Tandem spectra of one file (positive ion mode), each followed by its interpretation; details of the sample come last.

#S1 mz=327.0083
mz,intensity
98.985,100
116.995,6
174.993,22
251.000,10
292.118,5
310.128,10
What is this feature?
Best ion formula, uncertain: C9H19Cl3O4P+. RT = 1.8 min

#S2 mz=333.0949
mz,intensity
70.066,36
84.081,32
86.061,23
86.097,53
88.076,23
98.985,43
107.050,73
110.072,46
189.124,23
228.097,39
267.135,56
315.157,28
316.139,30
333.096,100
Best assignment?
Fragments with one fitting formula: 110.072 C5H8N3+, 107.050 C7H7O+, 88.076 C4H10NO+, 86.097 C5H12N+, 86.061 C4H8NO+, 84.081 C5H10N+, 70.066 C4H8N+. Possible markers: 110.072 (histidine immonium), 86.097 (leucine or isoleucine immonium), 84.081 (lysine or pipecolate immonium). RT = 1.8 min

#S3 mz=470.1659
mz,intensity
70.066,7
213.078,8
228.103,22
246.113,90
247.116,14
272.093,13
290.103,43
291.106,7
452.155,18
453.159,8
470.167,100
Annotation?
Neutral losses: C6H12O6 to 290.103. Ion C21H28NO11+, likely [M+H]+ of C21H27NO11; structure open. RT = 1.8 min

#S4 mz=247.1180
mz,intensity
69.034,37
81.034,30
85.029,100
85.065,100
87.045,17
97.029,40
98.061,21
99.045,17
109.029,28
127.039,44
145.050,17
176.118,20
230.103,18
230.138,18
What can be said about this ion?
Neutral losses: C6H10O5 to 85.065. Fragments with one fitting formula: 127.039 C6H7O3+, 99.045 C5H7O2+, 98.061 C5H8NO+, 97.029 C5H5O2+, 87.045 C4H7O2+, 85.065 C5H9O+, 85.029 C4H5O2+, 81.034 C5H5O+. RT = 1.8 min

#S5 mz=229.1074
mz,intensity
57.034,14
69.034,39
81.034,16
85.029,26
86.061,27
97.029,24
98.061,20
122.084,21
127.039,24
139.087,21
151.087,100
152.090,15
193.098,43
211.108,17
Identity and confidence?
Best ion formula, uncertain: C11H17O5+. Another ion of the same compound would help confirm this. Much of the strong signal is not assigned to this ion. RT = 1.8 min

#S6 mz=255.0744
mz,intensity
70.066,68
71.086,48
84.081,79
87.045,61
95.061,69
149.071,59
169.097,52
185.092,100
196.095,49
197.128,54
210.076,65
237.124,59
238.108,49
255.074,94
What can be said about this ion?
Best ion formula, uncertain: C12H12N2NaO3+. Another ion of the same compound would help confirm this. RT = 1.8 min

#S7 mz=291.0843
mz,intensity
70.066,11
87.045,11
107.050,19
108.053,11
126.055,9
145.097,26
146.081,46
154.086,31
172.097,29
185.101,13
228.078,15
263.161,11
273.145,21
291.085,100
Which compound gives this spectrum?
Fragments with one fitting formula: 172.097 C8H14NO3+, 154.086 C8H12NO2+, 146.081 C6H12NO3+, 126.055 C6H8NO2+, 107.050 C7H7O+, 87.045 C4H7O2+. RT = 1.8 min

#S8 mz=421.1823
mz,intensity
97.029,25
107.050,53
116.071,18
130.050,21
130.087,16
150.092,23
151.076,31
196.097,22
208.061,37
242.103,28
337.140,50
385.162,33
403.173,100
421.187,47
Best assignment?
Neutral losses: H2O to 403.173, 2 H2O to 385.162. Fragments with one fitting formula: 151.076 C9H11O2+, 150.092 C9H12NO+, 130.087 C6H12NO2+, 130.050 C5H8NO3+, 116.071 C5H10NO2+, 107.050 C7H7O+, 97.029 C5H5O2+. Candidate ion formulas, none certain: C17H29N2O10+, score 0.88. The first would be C17H28N2O10 as [M+H]+. RT = 1.8 min

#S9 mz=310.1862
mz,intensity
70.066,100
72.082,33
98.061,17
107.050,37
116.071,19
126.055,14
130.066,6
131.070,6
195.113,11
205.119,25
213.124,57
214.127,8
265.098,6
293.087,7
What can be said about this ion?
Fragments with one fitting formula: 131.070 C6H11O3+, 116.071 C5H10NO2+, 107.050 C7H7O+, 98.061 C5H8NO+, 72.082 C4H10N+, 70.066 C4H8N+. Possible markers: 70.066 (proline immonium). RT = 1.8 min

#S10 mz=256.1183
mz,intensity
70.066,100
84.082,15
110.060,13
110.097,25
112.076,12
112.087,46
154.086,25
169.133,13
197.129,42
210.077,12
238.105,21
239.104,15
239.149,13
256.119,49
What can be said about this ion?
Neutral losses: C2H6O to 210.077, C6H10O4 to 110.060. Best ion formula, uncertain: C12H18NO5+. RT = 1.9 min

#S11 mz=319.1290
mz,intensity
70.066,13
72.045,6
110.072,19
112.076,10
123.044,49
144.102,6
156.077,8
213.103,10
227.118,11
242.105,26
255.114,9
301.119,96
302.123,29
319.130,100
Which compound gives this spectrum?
Neutral losses: H2O to 301.119. Ion C16H19N2O5+, likely [M+H]+ of C16H18N2O5; structure open. RT = 1.9 min

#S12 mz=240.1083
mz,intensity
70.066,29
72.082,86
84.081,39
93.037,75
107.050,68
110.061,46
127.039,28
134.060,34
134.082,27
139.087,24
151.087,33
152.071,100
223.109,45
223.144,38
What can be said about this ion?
Fragments with one fitting formula: 139.087 C7H11N2O+, 134.082 C5H12NO3+, 72.082 C4H10N+, 70.066 C4H8N+. Possible markers: 70.066 (proline immonium). RT = 1.9 min

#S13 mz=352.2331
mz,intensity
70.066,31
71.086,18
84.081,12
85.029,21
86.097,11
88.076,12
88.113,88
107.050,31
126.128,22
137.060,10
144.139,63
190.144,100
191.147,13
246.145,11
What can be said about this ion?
Ion C16H34NO7+, likely [M+H]+ of C16H33NO7; structure open. RT = 1.9 min

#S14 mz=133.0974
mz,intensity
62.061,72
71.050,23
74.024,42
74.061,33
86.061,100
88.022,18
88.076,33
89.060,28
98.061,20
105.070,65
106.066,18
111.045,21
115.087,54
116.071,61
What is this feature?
Neutral losses: NH3 to 116.071, H2O to 115.087, CH3NO to 88.076, C3H9N to 74.024. Ion C5H13N2O2+, likely [M+H]+ of C5H12N2O2; structure open. RT = 1.9 min

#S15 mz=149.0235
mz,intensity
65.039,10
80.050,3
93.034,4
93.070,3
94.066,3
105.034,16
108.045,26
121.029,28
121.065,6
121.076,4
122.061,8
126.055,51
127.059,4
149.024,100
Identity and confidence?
Neutral losses: CO to 121.029, CO2 to 105.034. Best ion formula, uncertain: C8H5O3+. Possibly formed in the source. RT = 1.9 min

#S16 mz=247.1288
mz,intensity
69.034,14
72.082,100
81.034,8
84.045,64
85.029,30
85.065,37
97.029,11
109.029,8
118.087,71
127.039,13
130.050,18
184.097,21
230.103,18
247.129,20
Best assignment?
Neutral losses: NH3 to 230.103, C5H7NO3 to 118.087. [M+H]+ of C10H18N2O5; best candidate, uncertain: gamma-glutamylvaline, CC(C)C(NC(=O)CCC(N)C(=O)O)C(=O)O. RT = 1.9 min.
Chance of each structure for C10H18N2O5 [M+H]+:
gamma-glutamylvaline, CC(C)C(NC(=O)CCC(N)C(=O)O)C(=O)O (0.67)
2-amino-5-[[(1S)-1-carboxybutyl]amino]-5-oxopentanoic acid, CCCC(NC(=O)CCC(N)C(=O)O)C(=O)O (0.04)
other (0.29)

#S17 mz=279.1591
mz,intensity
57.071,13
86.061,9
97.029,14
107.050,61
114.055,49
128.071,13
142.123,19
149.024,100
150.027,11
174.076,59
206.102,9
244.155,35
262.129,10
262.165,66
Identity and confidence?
Best ion formula, uncertain: C16H23O4+. Much of the strong signal is not assigned to this ion. RT = 1.9 min

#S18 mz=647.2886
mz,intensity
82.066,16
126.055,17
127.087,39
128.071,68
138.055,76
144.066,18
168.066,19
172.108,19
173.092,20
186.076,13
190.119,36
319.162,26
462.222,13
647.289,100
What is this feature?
[M+H-H2O]+ of C26H44N6O14; probably (NAM)-Aem(NH2), CC(=O)NC1C(O)OC(CO)C(O)C1OC(C)C(=O)NC(C)C(=O)NC(CCC(=O)NC(CCCC(N)C(N)=O)C(=O)O)C(=O)O or a near isomer. Class: Saccharolipids. RT = 1.9 min.
Chance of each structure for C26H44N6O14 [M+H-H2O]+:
(NAM)-Aem(NH2), CC(=O)NC1C(O)OC(CO)C(O)C1OC(C)C(=O)NC(C)C(=O)NC(CCC(=O)NC(CCCC(N)C(N)=O)C(=O)O)C(=O)O (0.42)
CC(NC(=O)C(C)OC1C(O)C(CO)OC(O)C1CC(N)=O)C(=O)NC(CCC(=O)NC(CCCC(N)C(N)=O)C(=O)O)C(=O)O (0.05)
CC(=O)NC(C=O)C(OC(C)C(=O)NC(C)C(=O)NC(CCC(=O)NC(CCCC(N)C(N)=O)C(=O)O)C(=O)O)C(O)C(O)CO (0.04)
other (0.49)

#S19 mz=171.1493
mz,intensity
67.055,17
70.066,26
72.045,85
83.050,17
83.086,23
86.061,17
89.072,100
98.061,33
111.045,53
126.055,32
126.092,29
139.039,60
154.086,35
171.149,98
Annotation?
Neutral losses: C2H7N to 126.092. Ion C9H19N2O+, likely [M+H]+ of C9H18N2O; structure open. RT = 1.9 min

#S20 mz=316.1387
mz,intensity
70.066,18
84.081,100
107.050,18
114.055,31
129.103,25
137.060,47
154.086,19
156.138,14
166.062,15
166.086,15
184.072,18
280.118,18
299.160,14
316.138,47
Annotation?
Neutral losses: 2 H2O to 280.118, C6H10O5 to 154.086. Fragments with one fitting formula: 114.055 C5H8NO2+, 107.050 C7H7O+, 84.081 C5H10N+. Possible markers: 84.081 (lysine or pipecolate immonium). Candidate ion formulas, none certain: C14H22NO7+, score 0.55. RT = 2.0 min

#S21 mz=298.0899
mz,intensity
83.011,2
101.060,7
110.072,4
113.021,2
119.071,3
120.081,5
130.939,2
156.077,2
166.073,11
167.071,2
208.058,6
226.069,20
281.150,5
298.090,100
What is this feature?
Ion C11H17NNaO7+, likely [M+Na]+ of C11H17NO7; structure open. RT = 2.0 min.
Chance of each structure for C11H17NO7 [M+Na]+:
CC(O)=NC1C2OCC(O2)C(O)C1OC(C)C(=O)O (0.32)
CC(=O)NC1C2COC(O2)C(O)C1OC(C)C(=O)O (0.07)
C=CC(=O)N(C(C)=O)C1C(O)OC(CO)C(O)C1O (0.03)
other (0.58)

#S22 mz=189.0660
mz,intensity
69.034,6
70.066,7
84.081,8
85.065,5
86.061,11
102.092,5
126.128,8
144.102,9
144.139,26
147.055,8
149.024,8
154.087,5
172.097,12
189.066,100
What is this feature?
Neutral losses: C2H2O to 147.055. Fragments with one fitting formula: 86.061 C4H8NO+, 85.065 C5H9O+, 70.066 C4H8N+, 69.034 C4H5O+. Possible markers: 70.066 (proline immonium). RT = 2.0 min

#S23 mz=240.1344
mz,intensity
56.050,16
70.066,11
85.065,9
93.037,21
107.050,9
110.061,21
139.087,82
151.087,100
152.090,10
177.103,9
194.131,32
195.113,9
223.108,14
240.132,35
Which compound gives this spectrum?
Neutral losses: NH3 to 223.108. Best ion formula, uncertain: C11H18N3O3+. RT = 2.0 min

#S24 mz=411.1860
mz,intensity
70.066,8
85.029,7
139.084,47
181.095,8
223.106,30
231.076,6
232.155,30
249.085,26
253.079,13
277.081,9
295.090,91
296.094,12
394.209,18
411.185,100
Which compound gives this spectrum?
Ion C16H28N4NaO7+, likely [M+Na]+ of C16H28N4O7; structure open. RT = 2.0 min.
Chance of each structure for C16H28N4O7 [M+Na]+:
CC(=O)NCCCNC(=O)CC(O)(CC(=O)NCCCNC(C)=O)C(=O)O (in silico) (0.13)
O=CNCCCCNC(=O)CC(O)(CC(=O)NCCCCNC=O)C(=O)O (in silico) (0.03)
other (0.84)

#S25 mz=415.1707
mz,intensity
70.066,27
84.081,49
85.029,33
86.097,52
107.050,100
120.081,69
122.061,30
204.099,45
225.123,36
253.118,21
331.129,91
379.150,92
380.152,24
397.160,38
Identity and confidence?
Neutral losses: 2 H2O to 379.150, C6H10O5 to 253.118. Fragments with one fitting formula: 122.061 C7H8NO+, 120.081 C8H10N+, 107.050 C7H7O+, 86.097 C5H12N+, 85.029 C4H5O2+, 84.081 C5H10N+, 70.066 C4H8N+. Possible markers: 120.081 (phenylalanine immonium), 86.097 (leucine or isoleucine immonium), 84.081 (lysine or pipecolate immonium). RT = 2.0 min

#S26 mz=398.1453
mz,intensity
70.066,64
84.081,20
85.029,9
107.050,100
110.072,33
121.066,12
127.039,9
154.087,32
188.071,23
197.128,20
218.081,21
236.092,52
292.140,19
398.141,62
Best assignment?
Neutral losses: C6H12O6 to 218.081. Fragments with one fitting formula: 154.087 C8H12NO2+, 127.039 C6H7O3+, 121.066 C8H9O+, 110.072 C5H8N3+, 107.050 C7H7O+, 85.029 C4H5O2+, 84.081 C5H10N+. Possible markers: 110.072 (histidine immonium), 84.081 (lysine or pipecolate immonium). RT = 2.0 min

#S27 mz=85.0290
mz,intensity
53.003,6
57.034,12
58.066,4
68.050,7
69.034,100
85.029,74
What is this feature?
Neutral losses: CO to 57.034. Best ion formula, uncertain: C4H5O2+. RT = 2.0 min

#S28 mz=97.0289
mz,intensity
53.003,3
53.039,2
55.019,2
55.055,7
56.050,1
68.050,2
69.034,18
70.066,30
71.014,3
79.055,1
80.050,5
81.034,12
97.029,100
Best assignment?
Neutral losses: CO to 69.034. Fragments with one fitting formula: 81.034 C5H5O+. RT = 2.0 min

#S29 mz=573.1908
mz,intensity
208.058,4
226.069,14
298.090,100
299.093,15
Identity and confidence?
Ion C22H34N2NaO14+, likely [2M+Na]+ of C11H17NO7; structure open. Another ion of the same compound would help confirm this. RT = 2.0 min

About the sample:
Organism or sample type: Cyrtopodium glutiniferum
Acquired on: Q Exactive Plus
Preparation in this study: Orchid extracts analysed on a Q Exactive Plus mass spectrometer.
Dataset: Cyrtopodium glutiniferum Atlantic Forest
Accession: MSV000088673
